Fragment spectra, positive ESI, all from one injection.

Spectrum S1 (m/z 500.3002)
59.0492 6 C3H7O+
69.0698 19 C5H9+
71.0856 6 C5H11+
83.0855 5 C6H11+
85.1010 8 C6H13+
87.0440 10 C4H7O2+
91.0540 100 C7H7+
111.1167 90 C8H15+
117.0545 72 C5H9O3+
121.0649 15 C8H9O+
135.0809 5 C9H11O+
147.0805 7 C10H11O+
149.0234 23 C8H5O3+
150.0265 12
165.0910 6 C10H13O2+
185.1150 14
207.0662 6
261.2215 11 C18H29O+
301.1620 7
338.1244 5
Tentative composition C29H42NO6+. RT = 1236 s

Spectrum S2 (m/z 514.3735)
69.0695 6 C5H9+
71.0853 11 C5H11+
85.1007 10 C6H13+
87.0437 6 C4H7O2+
93.0692 7 C7H9+
117.0544 100 C5H9O3+
121.0647 28 C8H9O+
147.0811 7 C10H11O+
149.0235 52 C8H5O3+
149.0955 8 C10H13O+
157.0829 12
165.0902 7 C10H13O2+
185.0153 6
189.0538 6 C11H9O3+
193.0502 26 C10H9O4+
217.0854 13 C13H13O3+
247.2053 15 C17H27O+
287.0865 6
291.2322 6 C19H31O2+
341.0638 14
385.0923 9
399.2119 14
403.1718 20
444.4025 9
C28H52NO7+; most likely C28H48O7 as [M+NH4]+. No structure assigned. A better scan would help confirm this. RT = 1219 s.
Ranked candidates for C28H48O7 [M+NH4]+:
  CCCCCCCCCc1ccc(OCCOCCOCCOCCOCCC(=O)OCC)cc1, p=33%
  something else, p=67%

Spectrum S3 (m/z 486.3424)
59.0489 8 C3H7O+
71.0853 10 C5H11+
85.1010 9 C6H13+
87.0438 4
117.0545 100 C5H9O3+
118.0578 6
121.0647 18 C8H9O+
135.0804 4 C9H11O+
147.0803 5 C10H11O+
161.0810 4
165.0910 7 C10H13O2+
247.2056 17 C17H27O+
248.2090 4
291.2319 7 C19H31O2+
[M+NH4]+ of C26H44O7; a weak lead is CCCCCCCCCc1ccc(OCCOCCOCCOCCOCC(=O)OC)cc1 or something close to it. RT = 1219 s.
Ranked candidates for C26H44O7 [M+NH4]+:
  CCCCCCCCCc1ccc(OCCOCCOCCOCCOCC(=O)OC)cc1, p=27%
  something else, p=73%

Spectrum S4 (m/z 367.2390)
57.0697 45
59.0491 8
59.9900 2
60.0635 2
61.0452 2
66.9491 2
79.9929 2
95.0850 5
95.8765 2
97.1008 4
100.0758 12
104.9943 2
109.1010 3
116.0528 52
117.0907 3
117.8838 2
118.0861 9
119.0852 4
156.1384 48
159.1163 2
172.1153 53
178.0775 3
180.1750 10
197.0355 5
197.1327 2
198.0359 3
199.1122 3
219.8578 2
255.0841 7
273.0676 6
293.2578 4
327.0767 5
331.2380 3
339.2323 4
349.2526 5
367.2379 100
Small ions: 156.1384 C9H18NO+, 119.0852 C9H11+, 118.0861 C5H12NO2+, 109.1010 C8H13+, 100.0758 C5H10NO+, 97.1008 C7H13+, 95.0850 C7H11+, 59.0491 C3H7O+, 57.0697 C4H9+. RT = 1232 s

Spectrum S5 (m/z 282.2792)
57.0698 16 C4H9+
69.0698 54 C5H9+
71.0854 22 C5H11+
81.0698 38 C6H9+
83.0854 82 C6H11+
85.1011 18 C6H13+
86.0600 15 C4H8NO+
93.0699 17 C7H9+
95.0854 51 C7H11+
97.0647 28 C6H9O+
97.1011 100 C7H13+
100.0757 40 C5H10NO+
107.0856 24 C8H11+
109.1013 39 C8H13+
111.0805 29 C7H11O+
111.1169 54 C8H15+
114.0914 52 C6H12NO+
121.1013 42 C9H13+
123.1170 18 C9H15+
125.0962 28 C8H13O+
125.1327 14 C9H17+
128.1071 34 C7H14NO+
135.1170 59 C10H15+
137.1327 12 C10H17+
139.1119 24 C9H15O+
142.1229 18 C8H16NO+
149.1327 48 C11H17+
153.1277 18 C10H17O+
156.1385 14 C9H18NO+
163.1484 26
170.1542 10 C10H20NO+
177.1640 20
191.1799 17
247.2425 66 C18H31+
265.2530 43 C18H33O+
282.2795 98 C18H36NO+ (precursor)
A weak lead: FA 18:1 amide, C18H35NO, [M+H]+. RT = 1237 s

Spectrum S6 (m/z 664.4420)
83.0489 13 C5H7O+
93.0696 14 C7H9+
95.0854 17 C7H11+
97.0645 17 C6H9O+
107.0854 17 C8H11+
109.0647 12 C7H9O+
119.0855 32 C9H11+
121.0646 31 C8H9O+
121.1013 27 C9H13+
125.0601 16 C7H9O2+
125.0960 28 C8H13O+
127.1117 100 C8H15O+
133.1010 22 C10H13+
135.0804 30 C9H11O+
137.0597 24 C8H9O2+
139.0753 32 C8H11O2+
139.1116 16 C9H15O+
145.1017 18 C11H13+
153.0911 36 C9H13O2+
155.1066 79 C9H15O2+
159.1167 17 C12H15+
161.0963 21 C11H13O+
167.0697 15 C9H11O3+
171.1169 21 C13H15+
175.1125 14 C12H15O+
185.1325 15 C14H17+
189.1278 14 C13H17O+
193.1226 14 C12H17O2+
203.1421 14 C14H19O+
213.1268 26 C15H17O+
231.1377 26 C15H19O2+
249.1483 78 C15H21O3+
273.1852 26 C18H25O2+
291.1953 32 C18H27O3+
441.3031 13
459.3132 13
C37H62NO9+; most likely C37H58O9 as [M+NH4]+. No structure assigned. RT = 1222 s

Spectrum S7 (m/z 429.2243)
69.0698 52 C5H9+
81.0308 16 C3H6NaO+
81.0691 26 C6H9+
91.0568 22
95.0850 32 C7H11+
109.1004 35 C8H13+
111.1169 63 C8H15+
121.1007 34 C9H13+
127.0359 16 C4H8NaO3+
129.0902 13 C7H13O2+
133.1007 24 C10H13+
135.1157 21
145.0259 68 C7H6NaO2+
145.1010 15 C11H13+
149.0237 66 C8H5O3+
149.1317 17 C11H17+
161.1325 19 C12H17+
167.0543 22 C5H11O6+
169.1183 31
189.0153 36 C8H6NaO4+
193.0485 36 C10H9O4+
231.0628 71 C11H12NaO4+
269.1883 23 C17H26NaO+
287.1984 22 C17H28NaO2+
301.1410 56 C16H22NaO4+
307.1864 35
317.0992 19 C15H18NaO6+
317.1347 82
341.0658 59
341.1719 22 C19H26NaO4+
359.0267 33
359.0739 35
385.0915 45
387.2356 85
411.3225 24
429.2234 100 C23H34NaO6+ (precursor)
Tentative composition C23H34NaO6+. RT = 1237 s

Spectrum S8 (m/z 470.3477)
69.0695 7 C5H9+
83.0850 5 C6H11+
84.9462 3
85.1006 3
95.0849 9 C7H11+
107.0851 4 C8H11+
109.1006 5 C8H13+
117.0545 23 C5H9O3+
121.0642 5 C8H9O+
133.1005 6 C10H13+
135.1160 4 C10H15+
149.0233 100 C8H5O3+
161.1315 4 C12H17+
175.1103 5
189.0534 7
193.0497 17 C10H9O4+
199.0748 5 C13H11O2+
211.1482 3
217.0856 22 C13H13O3+
261.1098 6
341.0642 20
359.0748 4
385.0929 5
C26H48NO6+; most likely C26H44O6 as [M+NH4]+. No structure assigned. RT = 1224 s

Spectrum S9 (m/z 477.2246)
69.0697 10 C5H9+
91.0540 6 C7H7+
111.1167 30 C8H15+
171.0054 7
279.0629 100 C15H12NaO4+
280.0662 14
389.1723 21 C23H26NaO4+
390.1752 5
477.2251 30 C27H34NaO6+ (precursor)
[M+Na]+ of C27H34O6; a weak lead is CC(C)C(=O)OCC(C)(C)C(OC(=O)c1ccccc1C(=O)OCc1ccccc1)C(C)C or something close to it. RT = 1238 s.
Ranked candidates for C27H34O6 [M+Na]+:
  CC(C)C(=O)OCC(C)(C)C(OC(=O)c1ccccc1C(=O)OCc1ccccc1)C(C)C, p=56%
  CCCC(=O)OCC(C)(C)C(OC(=O)c1ccccc1C(=O)OCc1ccccc1)C(C)C, p=8%
  CC(C)C(=O)OC(C(C)C)C(C)(C)COC(=O)c1ccccc1C(=O)OCc1ccccc1 (in silico), p=3%
  something else, p=33%

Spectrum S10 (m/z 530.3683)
59.0490 8 C3H7O+
71.0854 10 C5H11+
85.1011 7 C6H13+
87.0439 4 C4H7O2+
117.0546 100 C5H9O3+
118.0578 3
121.0648 14 C8H9O+
135.0807 4
147.0806 5 C10H11O+
161.0810 4 C7H13O4+
165.0911 7 C10H13O2+
247.2059 22 C17H27O+
291.2321 11 C19H31O2+
[M+NH4]+ of C28H48O8; a weak lead is CCCCCCCCCc1ccc(OCCOCCOCCOCCOCCOCC(=O)OC)cc1 or something close to it. RT = 1216 s.
Ranked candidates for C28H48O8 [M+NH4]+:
  CCCCCCCCCc1ccc(OCCOCCOCCOCCOCCOCC(=O)OC)cc1, p=27%
  CCCCCCC(C)(C)c1ccc(OCCOCCOCCOCCOCCOCC(=O)OC)cc1 (in silico), p=9%
  something else, p=64%

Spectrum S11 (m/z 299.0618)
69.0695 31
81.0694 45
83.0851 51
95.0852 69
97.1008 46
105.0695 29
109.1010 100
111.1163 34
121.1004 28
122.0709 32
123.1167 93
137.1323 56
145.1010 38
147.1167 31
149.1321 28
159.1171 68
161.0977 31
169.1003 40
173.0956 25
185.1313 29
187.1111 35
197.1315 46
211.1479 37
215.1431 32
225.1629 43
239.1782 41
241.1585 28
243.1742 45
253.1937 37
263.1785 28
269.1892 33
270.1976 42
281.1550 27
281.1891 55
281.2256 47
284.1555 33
Small ions: 105.0695 C8H9+, 97.1008 C7H13+, 95.0852 C7H11+, 83.0851 C6H11+, 81.0694 C6H9+, 69.0695 C5H9+. RT = 1218 s

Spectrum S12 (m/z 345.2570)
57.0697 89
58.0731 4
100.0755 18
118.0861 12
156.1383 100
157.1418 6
Small ions: 156.1383 C9H18NO+, 118.0861 C5H12NO2+, 100.0755 C5H10NO+, 57.0697 C4H9+. Candidate ion formulas, none certain: C18H37N2O2S+ (score 0.21, explains 84%). RT = 1231 s

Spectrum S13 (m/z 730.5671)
57.0698 5 C4H9+
59.0490 100 C3H7O+
61.9921 6
89.0933 5
115.1111 12 C7H15O+
117.0904 14 C6H13O2+
137.8993 6
159.1490 5
173.1525 12
185.1132 9
206.1315 8
269.0313 5
345.6665 6
429.2636 5
462.4118 5
463.3662 5
473.3111 10
495.1279 6
666.4245 5
Tentative composition C37H80NO12+. This ion alone may not settle the call. RT = 1233 s

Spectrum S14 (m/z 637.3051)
57.0697 3
83.0490 7 C5H7O+
147.1170 22 C11H15+
189.1637 3
227.0472 4
239.0470 16 C11H12O4P+
295.1100 5 C15H20O4P+
337.0240 100 C11H15O8P2+
338.0273 9
393.0866 65 C15H23O8P2+
394.0896 8
469.1174 19 C21H27O8P2+
470.1216 3
525.1804 36 C25H35O8P2+
526.1840 7
581.2428 18 C29H43O8P2+
582.2463 5
Tentative composition C33H51O8P2+. RT = 1253 s.
Ranked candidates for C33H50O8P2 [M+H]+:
  CC(C)(C)c1ccc(OP2(=O)OCC3(CO2)COP(=O)(Oc2ccc(C(C)(C)C)cc2C(C)(C)C)OC3)c(C(C)(C)C)c1, p=47%
  something else, p=53%

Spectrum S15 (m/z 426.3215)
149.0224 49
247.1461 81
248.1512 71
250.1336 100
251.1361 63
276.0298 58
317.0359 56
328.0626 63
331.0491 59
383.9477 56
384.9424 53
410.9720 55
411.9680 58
Tentative composition C24H44NO5+. A better scan would help confirm this. RT = 1229 s

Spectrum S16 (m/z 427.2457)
69.0698 4 C5H9+
105.0334 3
111.1168 13 C8H15+
189.0912 7 C12H13O2+
219.1745 4
229.0837 100 C12H14NaO3+
230.0870 11
339.1934 39 C20H28NaO3+
340.1967 7
427.2456 71 C24H36NaO5+ (precursor)
Tentative composition C24H36NaO5+. A better scan would help confirm this. RT = 1225 s

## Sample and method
Source given for the study: environmental samples
Acquired on: Q Exactive
Preparation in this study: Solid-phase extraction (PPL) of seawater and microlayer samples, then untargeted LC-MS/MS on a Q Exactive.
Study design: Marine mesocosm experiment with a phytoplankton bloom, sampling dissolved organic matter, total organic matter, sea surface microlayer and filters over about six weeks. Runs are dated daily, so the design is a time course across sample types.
Sample metadata: material: filter; setting: seaspray mesocosm; extract: solid-phase extraction (PPL)
Project: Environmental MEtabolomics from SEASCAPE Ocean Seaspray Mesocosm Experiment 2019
